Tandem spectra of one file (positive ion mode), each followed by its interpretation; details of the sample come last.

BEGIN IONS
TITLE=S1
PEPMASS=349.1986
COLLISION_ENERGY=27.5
55.0187 3 C3H3O+
55.0550 5 C4H7+
57.0344 3 C3H5O+
67.0551 10 C5H7+
69.0706 6 C5H9+
79.0549 9 C6H7+
81.0706 13 C6H9+
83.0500 1 C5H7O+
83.0861 2 C6H11+
91.0548 10 C7H7+
93.0705 8 C7H9+
95.0497 2 C6H7O+
95.0861 6 C7H11+
96.0814 2
97.0654 4 C6H9O+
105.0704 11 C8H9+
107.0859 7 C8H11+
109.0654 2 C7H9O+
109.1016 3 C8H13+
117.0702 4 C9H9+
119.0858 9 C9H11+
121.1015 3 C9H13+
131.0857 6 C10H11+
133.1014 8 C10H13+
135.1172 2 C10H15+
145.1012 7 C11H13+
147.1169 5 C11H15+
149.0962 3 C10H13O+
159.1169 5 C12H15+
161.1327 2 C12H17+
173.1331 2 C13H17+
183.1176 2 C14H15+
239.1802 2
257.1903 5 C18H25O+ (loss of H5NaO4)
275.2007 9 C18H27O2+ (loss of H3NaO3)
349.1992 100 precursor
END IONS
C18H30NaO5+; most likely C18H30O5 as [M+Na]+. No structure assigned. (p = 0.81).

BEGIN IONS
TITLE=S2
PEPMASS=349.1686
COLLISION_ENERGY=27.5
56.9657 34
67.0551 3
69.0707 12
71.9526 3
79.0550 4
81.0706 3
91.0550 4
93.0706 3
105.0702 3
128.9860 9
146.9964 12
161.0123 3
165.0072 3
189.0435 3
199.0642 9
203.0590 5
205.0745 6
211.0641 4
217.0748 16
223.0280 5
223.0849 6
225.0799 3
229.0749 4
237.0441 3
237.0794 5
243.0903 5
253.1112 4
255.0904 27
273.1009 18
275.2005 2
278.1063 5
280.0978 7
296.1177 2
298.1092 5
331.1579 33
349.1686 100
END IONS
Reads as calcium adduct ion (CaC18H29O4+). (p = 0.56).

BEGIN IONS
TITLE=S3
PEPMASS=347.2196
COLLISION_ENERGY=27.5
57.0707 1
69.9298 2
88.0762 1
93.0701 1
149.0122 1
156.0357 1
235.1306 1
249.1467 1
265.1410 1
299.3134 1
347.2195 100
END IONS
Small ions: 93.0701 C7H9+, 88.0762 C4H10NO+.

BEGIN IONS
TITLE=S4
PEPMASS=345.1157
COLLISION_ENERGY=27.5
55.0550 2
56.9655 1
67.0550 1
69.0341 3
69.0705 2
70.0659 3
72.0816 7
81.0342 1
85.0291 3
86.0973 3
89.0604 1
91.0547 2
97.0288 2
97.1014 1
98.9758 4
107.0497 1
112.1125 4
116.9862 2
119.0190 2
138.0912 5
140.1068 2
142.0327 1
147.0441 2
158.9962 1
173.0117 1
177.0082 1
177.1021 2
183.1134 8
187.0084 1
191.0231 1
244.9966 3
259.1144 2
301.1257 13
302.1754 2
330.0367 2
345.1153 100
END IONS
Mass differences fit CO2 to 301.1257. Small ions: 112.1125 C7H14N+, 107.0497 C7H7O+, 97.1014 C7H13+, 97.0288 C5H5O2+, 91.0547 C7H7+, 89.0604 C4H9O2+, 85.0291 C4H5O2+, 81.0342 C5H5O+, 69.0705 C5H9+, 69.0341 C4H5O+, 67.0550 C5H7+, 55.0550 C4H7+.

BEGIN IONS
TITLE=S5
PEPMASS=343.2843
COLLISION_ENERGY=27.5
55.0550 21 C4H7+
57.0707 11 C4H9+
67.0550 25 C5H7+
69.0342 8 C4H5O+
69.0707 61 C5H9+
79.0548 17 C6H7+
81.0705 100 C6H9+
83.0861 20 C6H11+
85.0655 20 C5H9O+
91.0546 12 C7H7+
93.0704 35 C7H9+
95.0498 10 C6H7O+
95.0860 63 C7H11+
97.0652 14 C6H9O+
99.0809 16 C6H11O+
105.0703 12 C8H9+
107.0859 30 C8H11+
109.1015 36 C8H13+
111.0807 23 C7H11O+
111.1171 12 C8H15+
119.0857 12 C9H11+
121.1014 21 C9H13+
123.1171 58 C9H15+
127.1117 13 C8H15O+
135.1167 21 C10H15+
137.1326 15 C10H17+
147.1167 11 C11H15+
149.1320 9 C11H17+
153.1274 31 C10H17O+
158.9763 73
165.1272 10 C11H17O+
274.9873 13
295.2625 11
300.1599 8
307.2630 42 C20H35O2+ (loss of 2 H2O)
325.2732 13
END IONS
C20H39O4+; most likely C20H38O4 as [M+H]+. No structure assigned. (p = 0.76).

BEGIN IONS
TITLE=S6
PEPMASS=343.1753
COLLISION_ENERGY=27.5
57.0344 4
61.0292 5 C2H5O2+
69.0344 15 C4H5O+
71.0499 4
79.0550 4 C6H7+
81.0341 6 C5H5O+
81.0707 7 C6H9+
83.0499 7 C5H7O+
85.0291 32 C4H5O2+
91.0547 5 C7H7+
93.0705 10 C7H9+
95.0497 19 C6H7O+
97.0290 11 C5H5O2+
97.0652 5 C6H9O+
105.0704 7 C8H9+
107.0859 10 C8H11+
109.0288 4 C6H5O2+
117.0704 3
119.0857 5 C9H11+
121.0649 4
121.1016 11 C9H13+
125.0600 15 C7H9O2+
127.0391 8 C6H7O3+
130.0777 3
135.1170 7 C10H15+
145.0499 7 C6H9O4+
145.1012 18 C11H13+
163.1119 100 C11H15O+
165.1272 4
181.1222 20 C11H17O2+
343.1748 4 precursor
END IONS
C17H27O7+; most likely C17H26O7 as [M+H]+. No structure assigned. (p = 0.75).
Structure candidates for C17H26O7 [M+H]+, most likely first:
  Jasmolone glucoside, CCC=CCC1=C(C)C(OC2OC(CO)C(O)C(O)C2O)CC1=O: 0.13
  other: 0.87

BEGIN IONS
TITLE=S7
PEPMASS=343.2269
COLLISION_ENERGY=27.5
55.0552 12 C4H7+
56.9657 12
67.0550 18 C5H7+
71.0499 13 C4H7O+
79.0550 15 C6H7+
81.0705 19 C6H9+
91.0549 22 C7H7+
93.0706 50 C7H9+
95.0498 36 C6H7O+
95.0861 51 C7H11+
97.0652 23 C6H9O+
105.0704 58 C8H9+
107.0860 36 C8H11+
117.0704 15 C9H9+
119.0860 17 C9H11+
121.1016 15 C9H13+
123.0808 13 C8H11O+
131.0858 12 C10H11+
133.1014 13 C10H13+
135.0808 20 C9H11O+
135.1173 14 C10H15+
145.1014 56 C11H13+
147.0807 15 C10H11O+
151.0756 35 C9H11O2+
157.1017 12 C12H13+
163.1118 44 C11H15O+
221.1538 24 C14H21O2+
242.0720 13
274.0874 15
277.0417 18
279.0391 12
323.0468 73
324.0507 29
325.0447 52
325.2175 13 C22H29O2+ (loss of H2O)
343.2271 100 precursor
END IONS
Composition C22H31O3+; not identified further. (p = 1.00).

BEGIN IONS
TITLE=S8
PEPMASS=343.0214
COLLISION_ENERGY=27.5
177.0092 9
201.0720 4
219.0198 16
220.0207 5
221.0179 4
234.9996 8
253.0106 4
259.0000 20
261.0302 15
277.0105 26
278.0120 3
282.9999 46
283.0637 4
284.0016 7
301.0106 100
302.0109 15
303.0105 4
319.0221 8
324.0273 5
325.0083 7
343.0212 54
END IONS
Likely metal adduct ion. (p = 0.54).

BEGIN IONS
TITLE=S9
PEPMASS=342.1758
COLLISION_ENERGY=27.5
57.0344 9 C3H5O+
61.0292 6 C2H5O2+
67.0552 10 C5H7+
69.0342 16 C4H5O+
70.0661 6
71.0863 7 C5H11+
81.0704 15 C6H9+
85.0291 35 C4H5O2+
86.0971 7
95.0495 10 C6H7O+
97.0288 22 C5H5O2+
99.0808 31 C6H11O+
109.0286 8 C6H5O2+
109.0651 24 C7H9O+
116.9862 6
117.0913 100 C6H13O2+
121.0285 6 C7H5O2+
123.0449 6 C7H7O2+
127.0392 19 C6H7O3+
127.0757 61 C7H11O2+
137.0595 7 C8H9O2+
139.0387 8 C7H7O3+
145.0497 9 C6H9O4+
145.0858 21 C7H13O3+
163.0384 13
163.0973 32 C7H15O4+
178.0515 6
179.0335 8 C9H7O4+
180.0378 13
180.0656 20 C9H10NO3+
180.0874 11 C6H14NO5+
181.0496 19 C9H9O4+
290.0880 6
END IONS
C13H28NO9+; most likely C13H24O9 as [M+NH4]+. No structure assigned. (p = 0.89).

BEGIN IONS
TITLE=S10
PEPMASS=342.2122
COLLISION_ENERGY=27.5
55.0551 7 C4H7+
57.0707 11 C4H9+
69.0344 6 C4H5O+
70.0659 9
81.0343 6 C5H5O+
83.0863 4
85.0291 17 C4H5O2+
89.0603 27 C4H9O2+
97.0288 6 C5H5O2+
101.0965 13 C6H13O+
107.0707 28 C4H11O3+
109.0287 3
145.0496 4
163.1329 100 C8H19O3+
180.0653 10 C9H10NO3+
181.0496 29 C9H9O4+
325.0921 4
END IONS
Likely CCCCOCCOCCOC1OC(CO)C(O)C(O)C1O or a close isomer (C14H28O8, [M+NH4]+). Class: Organooxygen compounds. (p = 0.71).
Structure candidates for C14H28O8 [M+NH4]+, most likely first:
  CCCCOCCOCCOC1OC(CO)C(O)C(O)C1O: 0.71
  other: 0.29

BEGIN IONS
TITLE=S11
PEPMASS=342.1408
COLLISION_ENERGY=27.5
85.0290 5 C4H5O2+
110.0350 3
137.0599 14 C8H9O2+
180.0655 58 C9H10NO3+
180.0880 100 C7H10N5O+
END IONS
Ion formula probably C13H20N5O6+. (p = 0.76).

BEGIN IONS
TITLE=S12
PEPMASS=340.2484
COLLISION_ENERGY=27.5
55.0552 15 C4H7+
67.0551 14 C5H7+
69.0343 3
69.0707 16 C5H9+
79.0549 11 C6H7+
81.0706 10 C6H9+
83.0499 3
83.0862 9 C6H11+
91.0548 7 C7H7+
93.0705 9 C7H9+
95.0496 4 C6H7O+
95.0862 7 C7H11+
97.0288 3
97.1018 13 C7H13+
105.0706 6 C8H9+
107.0497 4
107.0858 10 C8H11+
119.0859 7 C9H11+
125.0962 9 C8H13O+
131.0855 3
135.0806 4 C9H11O+
203.1279 6 C10H19O4+
223.1331 9 C13H19O3+
273.1848 7 C18H25O2+ (loss of CH9NO2)
291.1955 100 C18H27O3+ (loss of CH7NO)
292.2003 7
305.2119 10 C19H29O3+ (loss of H2O + NH3)
END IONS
Tentatively the lipid FA 18:4;O2 methyl ester (C19H30O4, [M+NH4]+). (p = 0.50).

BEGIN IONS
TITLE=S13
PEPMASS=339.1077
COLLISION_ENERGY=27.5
91.0549 9 C7H7+
119.0495 23 C8H7O+
136.0759 5
147.0441 100 C9H7O2+
152.0706 6
164.0707 6
177.0548 5 C10H9O3+
303.1341 4
END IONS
Tentatively 4-P-Coumaroylquinic acid, O=C(C=Cc1ccc(O)cc1)OC1C(O)CC(O)(C(=O)O)CC1O or a related isomer (C16H18O8, [M+H]+). (p = 0.57).
Structure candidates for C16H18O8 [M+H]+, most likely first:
  O=C(C=Cc1ccc(O)cc1)OC1CC(O)(C(=O)O)CC(O)C1O: 0.30
  4-P-Coumaroylquinic acid, O=C(C=Cc1ccc(O)cc1)OC1C(O)CC(O)(C(=O)O)CC1O: 0.12
  other: 0.58

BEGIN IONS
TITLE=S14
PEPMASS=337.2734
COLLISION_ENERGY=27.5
55.0551 15 C4H7+
57.0344 12 C3H5O+
57.0708 3 C4H9+
67.0551 36 C5H7+
69.0707 24 C5H9+
69.8961 1
71.0863 1
79.0549 9 C6H7+
81.0706 38 C6H9+
83.0862 12 C6H11+
85.0654 1
91.0548 6 C7H7+
93.0704 10 C7H9+
95.0861 29 C7H11+
97.0653 2 C6H9O+
97.1017 6 C7H13+
105.0703 5 C8H9+
107.0859 5 C8H11+
109.1015 10 C8H13+
111.0809 1 C7H11O+
111.1173 2 C8H15+
119.0858 4 C9H11+
121.1014 5 C9H13+
123.1171 5 C9H15+
125.0963 1
133.1014 4 C10H13+
135.1169 3 C10H15+
137.1327 2 C10H17+
147.1169 3 C11H15+
149.1328 2 C11H17+
161.1327 2 C12H17+
163.1477 2 C12H19+
175.1484 2 C13H19+
263.2373 3 C18H31O+ (loss of C3H6O2)
337.2735 100 precursor
END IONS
Likely the lipid MG 18:2 (C21H38O4, [M+H-H2O]+). (p = 0.70).

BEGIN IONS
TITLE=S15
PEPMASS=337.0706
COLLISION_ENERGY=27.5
67.0550 3
81.0706 6
85.0291 4
91.0547 3
93.0703 4
95.0862 6
105.0702 6
107.0861 4
119.0857 4
121.1012 4
133.1013 4
147.1170 3
189.0700 3
219.0803 5 C16H11O+
245.0598 47 C17H9O2+ (loss of C2H4O4)
247.0757 25 C17H11O2+ (loss of C2H2O4)
265.0877 3
273.0546 100
274.0580 6
291.0653 33 C18H11O4+ (loss of CH2O2)
319.0601 13 C19H11O5+ (loss of H2O)
END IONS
C19H13O6+; most likely C19H12O6 as [M+H]+. No structure assigned. (p = 0.84).
Structure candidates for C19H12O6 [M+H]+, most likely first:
  4-ethenylanthracene-1,2,3-tricarboxylic acid, C=Cc1c(C(=O)O)c(C(=O)O)c(C(=O)O)c2cc3ccccc3cc12: 0.08
  5-(6-carboxynaphthalen-2-yl)benzene-1,3-dicarboxylic acid, O=C(O)c1cc(C(=O)O)cc(-c2ccc3cc(C(=O)O)ccc3c2)c1: 0.07
  3-[6-(2-carboxyethenyl)-9-oxoxanthen-2-yl]prop-2-enoic acid, O=C(O)C=Cc1ccc2c(=O)c3cc(C=CC(=O)O)ccc3oc2c1: 0.04
  2-(1-carboxynaphthalen-2-yl)terephthalic acid, O=C(O)c1ccc(C(=O)O)c(-c2ccc3ccccc3c2C(=O)O)c1: 0.03
  5-(4-carboxynaphthalen-1-yl)benzene-1,3-dicarboxylic acid, O=C(O)c1cc(C(=O)O)cc(-c2ccc(C(=O)O)c3ccccc23)c1: 0.03
  other: 0.75

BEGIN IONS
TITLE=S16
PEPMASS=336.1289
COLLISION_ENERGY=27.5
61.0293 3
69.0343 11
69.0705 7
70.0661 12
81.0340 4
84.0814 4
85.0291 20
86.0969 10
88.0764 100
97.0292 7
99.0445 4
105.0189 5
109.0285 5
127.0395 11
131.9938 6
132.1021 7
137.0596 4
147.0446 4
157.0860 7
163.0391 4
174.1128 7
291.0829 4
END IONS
Candidate ion formulas, none certain: C13H22NO9+ (81% of fragment height). If C13H22NO9+: fragment formulas: 174.1128 C8H16NO3+, 163.0391 C9H7O3+, 157.0860 C8H13O3+, 147.0446 C9H7O2+, 127.0395 C6H7O3+, 109.0285 C6H5O2+, 105.0189 C3H5O4+, 97.0292 C5H5O2+, 85.0291 C4H5O2+, 81.0340 C5H5O+, 69.0705 C5H9+, 69.0343 C4H5O+.

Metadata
Organism listed for the study: Musa balbisiana
Acquired on: Q Exactive
Title: Reference metabolome of Musa balbisiana, several tissues, redundant spectra removed
